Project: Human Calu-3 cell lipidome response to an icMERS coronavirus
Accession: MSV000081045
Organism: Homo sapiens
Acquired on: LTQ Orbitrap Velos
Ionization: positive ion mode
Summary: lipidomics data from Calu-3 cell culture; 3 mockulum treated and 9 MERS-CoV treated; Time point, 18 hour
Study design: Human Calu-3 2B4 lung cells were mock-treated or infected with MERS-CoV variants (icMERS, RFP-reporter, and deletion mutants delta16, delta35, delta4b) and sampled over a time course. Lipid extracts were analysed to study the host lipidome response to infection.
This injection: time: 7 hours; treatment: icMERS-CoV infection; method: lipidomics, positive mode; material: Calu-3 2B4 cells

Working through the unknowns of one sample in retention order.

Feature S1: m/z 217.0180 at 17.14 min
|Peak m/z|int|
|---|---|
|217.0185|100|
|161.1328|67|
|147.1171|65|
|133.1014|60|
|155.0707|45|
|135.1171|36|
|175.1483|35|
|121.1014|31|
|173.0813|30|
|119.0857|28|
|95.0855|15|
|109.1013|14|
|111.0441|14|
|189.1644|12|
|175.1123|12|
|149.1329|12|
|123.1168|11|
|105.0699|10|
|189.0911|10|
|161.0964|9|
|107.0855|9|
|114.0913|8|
Low-mass fragments fit 111.0441 C6H7O2+. Formula: undetermined. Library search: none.

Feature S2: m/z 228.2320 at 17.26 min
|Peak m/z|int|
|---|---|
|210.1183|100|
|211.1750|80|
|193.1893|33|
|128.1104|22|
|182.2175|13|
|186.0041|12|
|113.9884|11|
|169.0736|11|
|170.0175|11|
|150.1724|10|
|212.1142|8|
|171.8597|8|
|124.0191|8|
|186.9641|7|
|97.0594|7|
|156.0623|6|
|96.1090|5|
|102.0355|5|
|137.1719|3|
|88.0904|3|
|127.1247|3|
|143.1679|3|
Ion formula probably C14H30NO+. This scan alone may not settle the call. Much of the strong signal is not assigned to this ion.

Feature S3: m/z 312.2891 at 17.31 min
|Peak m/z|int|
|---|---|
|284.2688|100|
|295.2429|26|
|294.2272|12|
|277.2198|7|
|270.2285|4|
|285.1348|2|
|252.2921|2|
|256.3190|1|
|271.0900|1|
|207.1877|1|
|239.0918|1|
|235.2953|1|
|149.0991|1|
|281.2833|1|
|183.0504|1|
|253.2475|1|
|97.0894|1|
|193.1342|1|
Ion formula C19H38NO2+; adduct and structure open. This scan alone may not settle the call.

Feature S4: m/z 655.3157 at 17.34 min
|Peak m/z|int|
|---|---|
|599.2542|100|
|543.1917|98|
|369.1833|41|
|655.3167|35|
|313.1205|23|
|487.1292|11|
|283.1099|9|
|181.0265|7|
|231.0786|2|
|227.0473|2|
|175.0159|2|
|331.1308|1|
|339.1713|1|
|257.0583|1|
Losses from the precursor: C4H8 to 599.2542. Ranked ion formulas (unconfirmed): C40H44N2NaO5+ (100% of fragment height). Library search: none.

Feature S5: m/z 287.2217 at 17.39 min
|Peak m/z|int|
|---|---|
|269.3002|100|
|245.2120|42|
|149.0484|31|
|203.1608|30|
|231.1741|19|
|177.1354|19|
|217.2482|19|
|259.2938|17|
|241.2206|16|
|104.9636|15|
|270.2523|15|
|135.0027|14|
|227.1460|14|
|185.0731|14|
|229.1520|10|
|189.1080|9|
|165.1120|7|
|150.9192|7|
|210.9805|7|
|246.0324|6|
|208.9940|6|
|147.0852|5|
Ion formula probably C16H31O4+. This scan alone may not settle the call. Much of the strong signal is not assigned to this ion.

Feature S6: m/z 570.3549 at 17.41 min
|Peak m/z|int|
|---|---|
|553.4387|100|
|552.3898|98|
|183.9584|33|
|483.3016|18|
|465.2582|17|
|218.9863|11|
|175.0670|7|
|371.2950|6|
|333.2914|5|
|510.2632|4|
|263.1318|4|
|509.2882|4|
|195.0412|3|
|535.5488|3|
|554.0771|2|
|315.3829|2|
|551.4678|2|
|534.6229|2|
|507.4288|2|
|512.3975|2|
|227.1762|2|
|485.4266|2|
Ion formula probably C30H53NO7P+. Much of the strong signal is not assigned to this ion.

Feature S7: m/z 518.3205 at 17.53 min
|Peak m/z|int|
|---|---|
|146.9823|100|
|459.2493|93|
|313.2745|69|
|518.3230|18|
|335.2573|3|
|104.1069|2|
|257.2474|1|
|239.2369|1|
Tentatively the lipid LPC 16:0 (C24H50NO7P, [M+Na]+). (p = 0.64).
Peaks: 146.9823: C2H5NaO4P+; 313.2745: C19H37O3+; 459.2493: C21H41NaO7P+ (loss of C3H9N); 518.3230: precursor

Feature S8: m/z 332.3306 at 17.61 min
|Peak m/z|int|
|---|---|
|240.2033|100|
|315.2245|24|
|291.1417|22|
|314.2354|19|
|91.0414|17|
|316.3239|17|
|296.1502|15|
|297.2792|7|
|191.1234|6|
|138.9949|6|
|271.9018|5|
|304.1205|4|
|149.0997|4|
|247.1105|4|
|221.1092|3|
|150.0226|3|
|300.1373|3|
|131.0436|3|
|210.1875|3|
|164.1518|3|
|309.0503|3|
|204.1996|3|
Ion formula C23H42N+; adduct and structure open. This scan alone may not settle the call. Much of the strong signal is not assigned to this ion.

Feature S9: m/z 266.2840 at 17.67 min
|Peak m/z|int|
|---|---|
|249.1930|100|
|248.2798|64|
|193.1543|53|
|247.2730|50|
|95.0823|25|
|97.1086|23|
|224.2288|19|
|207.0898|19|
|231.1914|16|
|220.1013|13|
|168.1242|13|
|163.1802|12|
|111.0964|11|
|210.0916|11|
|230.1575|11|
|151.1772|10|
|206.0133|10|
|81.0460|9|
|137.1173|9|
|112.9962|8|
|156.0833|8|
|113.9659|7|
Ion formula probably C18H36N+. Much of the strong signal is not assigned to this ion.

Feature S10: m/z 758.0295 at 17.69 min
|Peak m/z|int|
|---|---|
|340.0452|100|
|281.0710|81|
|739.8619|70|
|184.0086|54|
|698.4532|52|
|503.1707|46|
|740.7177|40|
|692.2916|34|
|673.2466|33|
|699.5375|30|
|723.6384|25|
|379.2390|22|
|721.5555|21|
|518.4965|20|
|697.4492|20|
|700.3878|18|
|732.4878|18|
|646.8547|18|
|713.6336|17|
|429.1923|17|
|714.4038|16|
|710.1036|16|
Likely siloxane background ion. This scan alone may not settle the call. (p = 0.90)

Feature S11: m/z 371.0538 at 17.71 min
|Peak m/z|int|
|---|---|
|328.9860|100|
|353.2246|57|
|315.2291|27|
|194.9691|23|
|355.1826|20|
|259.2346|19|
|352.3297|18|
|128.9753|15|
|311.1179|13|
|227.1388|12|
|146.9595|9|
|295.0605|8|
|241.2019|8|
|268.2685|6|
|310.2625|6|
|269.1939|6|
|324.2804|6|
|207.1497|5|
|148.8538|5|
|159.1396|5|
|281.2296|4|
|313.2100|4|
Likely metal adduct ion. This scan alone may not settle the call. (p = 0.76)

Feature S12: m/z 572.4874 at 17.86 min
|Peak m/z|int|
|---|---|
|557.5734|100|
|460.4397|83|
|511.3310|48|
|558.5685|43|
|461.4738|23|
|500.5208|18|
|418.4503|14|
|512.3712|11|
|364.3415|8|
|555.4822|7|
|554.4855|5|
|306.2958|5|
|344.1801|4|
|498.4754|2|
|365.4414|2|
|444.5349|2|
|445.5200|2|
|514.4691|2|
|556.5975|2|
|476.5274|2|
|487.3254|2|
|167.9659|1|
Ion formula probably C33H66NO6+. Much of the strong signal is not assigned to this ion.

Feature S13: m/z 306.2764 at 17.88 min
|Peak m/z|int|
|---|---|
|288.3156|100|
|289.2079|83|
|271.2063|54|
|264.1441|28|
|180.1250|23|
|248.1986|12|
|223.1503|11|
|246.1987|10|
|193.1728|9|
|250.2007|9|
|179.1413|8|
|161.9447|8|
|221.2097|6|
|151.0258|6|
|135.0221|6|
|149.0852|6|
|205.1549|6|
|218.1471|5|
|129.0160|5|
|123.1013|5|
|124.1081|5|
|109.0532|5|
Ion formula probably C18H37NNaO+. This ion alone may not settle the call. Much of the strong signal is not assigned to this ion.

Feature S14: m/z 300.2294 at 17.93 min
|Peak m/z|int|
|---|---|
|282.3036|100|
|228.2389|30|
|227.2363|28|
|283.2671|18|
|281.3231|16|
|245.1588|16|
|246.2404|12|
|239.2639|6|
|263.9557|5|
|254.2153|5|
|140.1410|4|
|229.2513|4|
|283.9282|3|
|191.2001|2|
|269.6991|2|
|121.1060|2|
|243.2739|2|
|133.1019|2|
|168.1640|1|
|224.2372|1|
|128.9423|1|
Ion formula probably C18H31NNaO+. This ion alone may not settle the call. Much of the strong signal is not assigned to this ion.

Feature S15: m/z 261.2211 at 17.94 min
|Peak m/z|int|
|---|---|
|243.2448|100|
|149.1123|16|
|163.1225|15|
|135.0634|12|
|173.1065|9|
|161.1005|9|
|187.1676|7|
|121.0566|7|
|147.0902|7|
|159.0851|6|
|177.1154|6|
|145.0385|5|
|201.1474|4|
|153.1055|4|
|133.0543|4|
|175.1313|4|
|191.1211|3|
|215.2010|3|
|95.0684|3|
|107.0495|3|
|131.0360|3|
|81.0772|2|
Ion formula probably C18H29O+. This scan alone may not settle the call. Much of the strong signal is not assigned to this ion.

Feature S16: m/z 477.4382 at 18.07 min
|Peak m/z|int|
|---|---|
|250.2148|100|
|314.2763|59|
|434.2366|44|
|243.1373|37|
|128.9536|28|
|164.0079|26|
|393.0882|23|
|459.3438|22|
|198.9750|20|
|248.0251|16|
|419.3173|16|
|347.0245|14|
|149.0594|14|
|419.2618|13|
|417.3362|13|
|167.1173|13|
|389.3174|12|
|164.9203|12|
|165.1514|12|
Ion formula probably C28H58N2NaO2+. This ion alone may not settle the call.

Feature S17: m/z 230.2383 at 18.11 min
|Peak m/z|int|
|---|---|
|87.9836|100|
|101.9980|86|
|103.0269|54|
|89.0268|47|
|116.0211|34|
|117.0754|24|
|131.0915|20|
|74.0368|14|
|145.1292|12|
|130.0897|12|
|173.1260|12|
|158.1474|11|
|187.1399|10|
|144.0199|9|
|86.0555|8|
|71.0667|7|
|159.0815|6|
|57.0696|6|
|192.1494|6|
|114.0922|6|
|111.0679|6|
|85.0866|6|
Formula: undetermined. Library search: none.

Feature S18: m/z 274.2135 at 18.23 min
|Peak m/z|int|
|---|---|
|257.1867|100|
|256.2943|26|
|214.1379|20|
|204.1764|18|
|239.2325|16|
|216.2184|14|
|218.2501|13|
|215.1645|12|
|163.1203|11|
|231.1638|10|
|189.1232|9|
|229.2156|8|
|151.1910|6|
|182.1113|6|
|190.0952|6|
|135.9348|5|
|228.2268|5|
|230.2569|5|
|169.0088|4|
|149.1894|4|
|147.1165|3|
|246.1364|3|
Ion formula probably C16H29NNaO+. This ion alone may not settle the call.

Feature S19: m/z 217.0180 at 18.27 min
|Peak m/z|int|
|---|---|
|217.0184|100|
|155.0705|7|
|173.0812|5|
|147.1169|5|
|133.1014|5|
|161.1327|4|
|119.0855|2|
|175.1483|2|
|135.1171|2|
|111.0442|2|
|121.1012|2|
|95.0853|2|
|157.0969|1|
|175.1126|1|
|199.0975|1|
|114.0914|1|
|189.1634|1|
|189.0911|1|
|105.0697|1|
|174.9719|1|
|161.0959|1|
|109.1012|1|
Losses from the precursor: C3H6 to 174.9719. Low-mass fragments fit 111.0442 C6H7O2+. Formula: undetermined. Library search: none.

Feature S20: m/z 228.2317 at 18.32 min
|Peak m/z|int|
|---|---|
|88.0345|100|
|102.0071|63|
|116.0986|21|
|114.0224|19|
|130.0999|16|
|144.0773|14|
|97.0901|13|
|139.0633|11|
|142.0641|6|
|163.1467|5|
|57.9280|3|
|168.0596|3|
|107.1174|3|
Ion formula probably C14H30NO+. This scan alone may not settle the call. Much of the strong signal is not assigned to this ion.

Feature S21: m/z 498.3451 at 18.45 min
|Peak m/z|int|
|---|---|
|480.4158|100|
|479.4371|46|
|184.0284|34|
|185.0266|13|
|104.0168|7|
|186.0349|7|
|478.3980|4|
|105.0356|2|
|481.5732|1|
Ion formula probably C24H51NO7P+. The selected precursor is its M+2 isotope peak.

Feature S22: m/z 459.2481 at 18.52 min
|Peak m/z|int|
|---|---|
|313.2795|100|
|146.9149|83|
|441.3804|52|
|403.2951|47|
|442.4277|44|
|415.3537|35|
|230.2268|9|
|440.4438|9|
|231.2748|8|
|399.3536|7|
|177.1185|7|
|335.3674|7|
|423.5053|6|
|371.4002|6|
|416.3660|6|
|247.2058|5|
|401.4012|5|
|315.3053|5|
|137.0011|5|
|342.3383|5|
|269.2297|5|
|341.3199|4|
Ion formula probably C21H41NaO7P+. This scan alone may not settle the call. Much of the strong signal is not assigned to this ion.
